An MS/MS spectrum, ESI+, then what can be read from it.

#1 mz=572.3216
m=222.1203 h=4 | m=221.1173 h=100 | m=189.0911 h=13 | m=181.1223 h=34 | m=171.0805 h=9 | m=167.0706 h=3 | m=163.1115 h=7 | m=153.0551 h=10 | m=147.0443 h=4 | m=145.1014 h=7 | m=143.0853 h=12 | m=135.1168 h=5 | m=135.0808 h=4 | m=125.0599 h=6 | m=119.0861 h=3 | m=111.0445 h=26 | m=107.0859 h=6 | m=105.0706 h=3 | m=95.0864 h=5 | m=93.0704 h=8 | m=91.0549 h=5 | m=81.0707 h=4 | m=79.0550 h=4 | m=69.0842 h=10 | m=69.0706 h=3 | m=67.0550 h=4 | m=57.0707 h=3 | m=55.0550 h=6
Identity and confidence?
Tentative composition C32H46NO8+. (p = 0.83). Collision energy 27.5.
Peaks: 221.1173 C13H17O3+; 189.0911 C12H13O2+; 181.1223 C11H17O2+; 171.0805 C12H11O+; 163.1115 C11H15O+; 153.0551 C8H9O3+; 145.1014 C11H13+; 143.0853 C11H11+; 135.1168 C10H15+; 135.0808 C9H11O+; 125.0599 C7H9O2+; 111.0445 C6H7O2+; 107.0859 C8H11+; 95.0864 C7H11+; 93.0704 C7H9+; 91.0549 C7H7+; 81.0707 C6H9+; 79.0550 C6H7+; 67.0550 C5H7+; 55.0550 C4H7+

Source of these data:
Organism listed for the study: Schisandra chinensis
Mass spectrometer: Q Exactive
Study: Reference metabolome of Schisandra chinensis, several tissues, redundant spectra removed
